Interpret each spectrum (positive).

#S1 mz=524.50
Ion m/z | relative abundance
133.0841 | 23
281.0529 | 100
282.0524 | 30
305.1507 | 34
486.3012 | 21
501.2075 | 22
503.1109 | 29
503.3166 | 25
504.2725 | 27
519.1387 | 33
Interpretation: Reads as siloxane background ion. A better scan would help confirm this. Estimated probability 0.93. Eluted at 635 s.

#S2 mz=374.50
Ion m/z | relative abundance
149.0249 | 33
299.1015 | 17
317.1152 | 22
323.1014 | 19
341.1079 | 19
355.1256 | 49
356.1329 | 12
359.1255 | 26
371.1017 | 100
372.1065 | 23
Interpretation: Reads as siloxane background ion. A better scan would help confirm this. Estimated probability 0.93. Eluted at 636 s.

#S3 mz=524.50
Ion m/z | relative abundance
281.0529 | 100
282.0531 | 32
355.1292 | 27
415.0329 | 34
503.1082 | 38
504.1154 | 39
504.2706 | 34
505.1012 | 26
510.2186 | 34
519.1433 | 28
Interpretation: Reads as siloxane background ion. A better scan would help confirm this. Estimated probability 0.93. Eluted at 636 s.

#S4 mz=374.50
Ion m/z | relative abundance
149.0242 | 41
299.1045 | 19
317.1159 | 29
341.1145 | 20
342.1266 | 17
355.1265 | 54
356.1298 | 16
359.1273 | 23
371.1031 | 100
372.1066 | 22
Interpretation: Reads as siloxane background ion. A better scan would help confirm this. Estimated probability 0.93. Eluted at 636 s.

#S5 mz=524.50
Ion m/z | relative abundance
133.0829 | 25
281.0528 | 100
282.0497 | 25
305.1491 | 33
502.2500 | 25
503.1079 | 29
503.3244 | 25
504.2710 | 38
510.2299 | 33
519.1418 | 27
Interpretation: Reads as siloxane background ion. A better scan would help confirm this. Estimated probability 0.93. Eluted at 637 s.

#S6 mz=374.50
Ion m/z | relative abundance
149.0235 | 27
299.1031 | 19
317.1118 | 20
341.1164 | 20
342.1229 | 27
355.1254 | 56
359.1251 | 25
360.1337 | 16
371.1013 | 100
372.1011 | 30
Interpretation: Reads as siloxane background ion. A better scan would help confirm this. Estimated probability 0.93. Eluted at 637 s.

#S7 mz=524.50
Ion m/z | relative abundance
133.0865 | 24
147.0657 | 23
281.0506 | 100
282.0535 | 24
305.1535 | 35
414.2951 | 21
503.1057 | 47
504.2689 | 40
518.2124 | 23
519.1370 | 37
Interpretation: Reads as siloxane background ion. A better scan would help confirm this. Estimated probability 0.93. Eluted at 637 s.

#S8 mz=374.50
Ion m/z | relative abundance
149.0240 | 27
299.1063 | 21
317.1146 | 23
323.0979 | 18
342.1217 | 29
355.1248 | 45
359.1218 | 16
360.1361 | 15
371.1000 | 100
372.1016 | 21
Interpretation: Reads as siloxane background ion. A better scan would help confirm this. Estimated probability 0.93. Eluted at 638 s.

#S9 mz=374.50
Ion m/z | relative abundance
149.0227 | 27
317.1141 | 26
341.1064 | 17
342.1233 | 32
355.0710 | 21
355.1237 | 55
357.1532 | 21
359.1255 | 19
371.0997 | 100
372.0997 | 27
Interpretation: Reads as siloxane background ion. A better scan would help confirm this. Estimated probability 0.93. Eluted at 639 s.

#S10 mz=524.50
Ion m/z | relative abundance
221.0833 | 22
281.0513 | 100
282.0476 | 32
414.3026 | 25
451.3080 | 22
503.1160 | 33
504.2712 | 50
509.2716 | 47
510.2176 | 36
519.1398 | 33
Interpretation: Reads as siloxane background ion. A better scan would help confirm this. Estimated probability 0.93. Eluted at 639 s.

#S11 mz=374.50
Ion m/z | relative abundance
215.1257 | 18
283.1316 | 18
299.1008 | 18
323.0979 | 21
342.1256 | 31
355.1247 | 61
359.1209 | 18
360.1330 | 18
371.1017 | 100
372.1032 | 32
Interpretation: Reads as siloxane background ion. A better scan would help confirm this. Estimated probability 0.93. Eluted at 639 s.

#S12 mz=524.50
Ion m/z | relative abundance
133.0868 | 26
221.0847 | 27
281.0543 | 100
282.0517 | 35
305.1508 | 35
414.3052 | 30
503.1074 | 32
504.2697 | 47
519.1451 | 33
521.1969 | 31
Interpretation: Reads as siloxane background ion. A better scan would help confirm this. Estimated probability 0.93. Eluted at 639 s.

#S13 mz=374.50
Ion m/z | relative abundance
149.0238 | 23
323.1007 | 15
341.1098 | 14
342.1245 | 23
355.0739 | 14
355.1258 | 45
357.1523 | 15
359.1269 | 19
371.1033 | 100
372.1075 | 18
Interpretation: Reads as siloxane background ion. A better scan would help confirm this. Estimated probability 0.93. Eluted at 640 s.

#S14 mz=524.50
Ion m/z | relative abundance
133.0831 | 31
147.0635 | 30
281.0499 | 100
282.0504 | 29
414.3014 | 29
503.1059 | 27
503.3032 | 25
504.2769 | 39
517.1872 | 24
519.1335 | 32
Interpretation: Reads as siloxane background ion. A better scan would help confirm this. Estimated probability 0.93. Eluted at 640 s.

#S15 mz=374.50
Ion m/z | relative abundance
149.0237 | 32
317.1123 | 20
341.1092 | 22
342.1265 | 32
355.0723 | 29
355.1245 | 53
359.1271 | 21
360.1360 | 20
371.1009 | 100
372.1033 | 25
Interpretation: Reads as siloxane background ion. A better scan would help confirm this. Estimated probability 0.93. Eluted at 641 s.

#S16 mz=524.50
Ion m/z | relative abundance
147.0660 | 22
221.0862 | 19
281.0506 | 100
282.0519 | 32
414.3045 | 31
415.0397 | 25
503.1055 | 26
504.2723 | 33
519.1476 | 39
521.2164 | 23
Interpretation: Reads as siloxane background ion. A better scan would help confirm this. Estimated probability 0.93. Eluted at 641 s.

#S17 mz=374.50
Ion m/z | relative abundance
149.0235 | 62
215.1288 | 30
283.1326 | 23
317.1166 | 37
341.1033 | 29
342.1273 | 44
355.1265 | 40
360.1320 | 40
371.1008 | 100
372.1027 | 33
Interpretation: Reads as siloxane background ion. A better scan would help confirm this. Estimated probability 0.93. Eluted at 641 s.

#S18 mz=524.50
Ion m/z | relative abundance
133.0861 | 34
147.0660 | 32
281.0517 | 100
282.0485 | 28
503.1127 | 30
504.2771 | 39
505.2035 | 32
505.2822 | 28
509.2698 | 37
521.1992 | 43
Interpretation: Reads as siloxane background ion. A better scan would help confirm this. Estimated probability 0.93. Eluted at 641 s.

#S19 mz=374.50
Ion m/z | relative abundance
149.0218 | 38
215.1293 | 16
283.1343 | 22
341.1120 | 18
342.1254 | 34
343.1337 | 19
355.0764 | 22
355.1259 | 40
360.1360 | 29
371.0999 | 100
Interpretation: Reads as siloxane background ion. A better scan would help confirm this. Estimated probability 0.93. Eluted at 642 s.

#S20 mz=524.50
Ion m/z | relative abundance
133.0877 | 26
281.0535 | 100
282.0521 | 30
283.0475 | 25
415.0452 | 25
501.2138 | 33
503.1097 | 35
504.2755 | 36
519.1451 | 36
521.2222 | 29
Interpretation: Reads as siloxane background ion. A better scan would help confirm this. Estimated probability 0.93. Eluted at 642 s.

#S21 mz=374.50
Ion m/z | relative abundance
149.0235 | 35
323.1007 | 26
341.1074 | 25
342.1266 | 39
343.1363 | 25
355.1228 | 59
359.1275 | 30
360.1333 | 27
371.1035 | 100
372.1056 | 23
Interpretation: Reads as siloxane background ion. A better scan would help confirm this. Estimated probability 0.93. Eluted at 643 s.

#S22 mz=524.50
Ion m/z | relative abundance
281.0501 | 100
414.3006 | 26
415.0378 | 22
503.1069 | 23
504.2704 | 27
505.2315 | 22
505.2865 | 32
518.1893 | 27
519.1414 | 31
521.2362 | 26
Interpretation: Reads as siloxane background ion. A better scan would help confirm this. Estimated probability 0.93. Eluted at 643 s.

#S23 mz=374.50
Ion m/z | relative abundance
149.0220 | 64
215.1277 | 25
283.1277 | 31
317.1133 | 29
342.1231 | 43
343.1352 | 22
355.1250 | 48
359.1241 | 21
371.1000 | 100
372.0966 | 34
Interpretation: Reads as siloxane background ion. A better scan would help confirm this. Estimated probability 0.93. Eluted at 643 s.

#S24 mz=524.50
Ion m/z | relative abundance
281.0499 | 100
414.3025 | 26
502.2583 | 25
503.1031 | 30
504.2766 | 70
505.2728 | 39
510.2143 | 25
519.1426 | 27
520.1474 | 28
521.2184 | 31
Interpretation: Reads as siloxane background ion. A better scan would help confirm this. Estimated probability 0.93. Eluted at 643 s.

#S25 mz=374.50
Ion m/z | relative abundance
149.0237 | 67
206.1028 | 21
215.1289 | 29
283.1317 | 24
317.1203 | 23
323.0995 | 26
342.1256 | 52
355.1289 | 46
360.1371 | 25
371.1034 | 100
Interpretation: Reads as siloxane background ion. A better scan would help confirm this. Estimated probability 0.93. Eluted at 644 s.

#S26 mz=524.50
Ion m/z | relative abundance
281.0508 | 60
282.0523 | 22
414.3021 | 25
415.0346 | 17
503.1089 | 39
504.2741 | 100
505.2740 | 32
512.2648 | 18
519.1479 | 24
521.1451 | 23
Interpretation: Reads as siloxane background ion. A better scan would help confirm this. Estimated probability 0.93. Eluted at 644 s.

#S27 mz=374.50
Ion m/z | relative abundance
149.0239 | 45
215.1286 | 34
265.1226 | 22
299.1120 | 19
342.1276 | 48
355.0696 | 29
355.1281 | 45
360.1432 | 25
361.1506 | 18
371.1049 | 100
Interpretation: Reads as siloxane background ion. A better scan would help confirm this. Estimated probability 0.93. Eluted at 645 s.

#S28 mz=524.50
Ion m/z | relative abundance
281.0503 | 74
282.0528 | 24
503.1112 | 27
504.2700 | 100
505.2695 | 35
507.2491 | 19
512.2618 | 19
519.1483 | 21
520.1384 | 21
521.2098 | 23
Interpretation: Reads as siloxane background ion. A better scan would help confirm this. Estimated probability 0.93. Eluted at 645 s.

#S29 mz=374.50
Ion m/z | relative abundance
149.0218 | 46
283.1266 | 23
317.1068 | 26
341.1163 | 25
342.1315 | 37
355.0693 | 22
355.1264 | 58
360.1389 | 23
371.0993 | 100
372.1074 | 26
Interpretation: Reads as siloxane background ion. A better scan would help confirm this. Estimated probability 0.93. Eluted at 645 s.

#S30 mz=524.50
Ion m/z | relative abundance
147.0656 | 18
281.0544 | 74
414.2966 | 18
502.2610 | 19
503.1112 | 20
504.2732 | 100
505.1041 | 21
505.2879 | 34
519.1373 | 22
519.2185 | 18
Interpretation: Reads as siloxane background ion. A better scan would help confirm this. Estimated probability 0.93. Eluted at 645 s.

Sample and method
Organism or sample type: Homo sapiens
Instrument: TripleTOF 5600+
Clinical group: NASH with hepatocellular carcinoma
Material: serum
Method: SWATH positive mode
Data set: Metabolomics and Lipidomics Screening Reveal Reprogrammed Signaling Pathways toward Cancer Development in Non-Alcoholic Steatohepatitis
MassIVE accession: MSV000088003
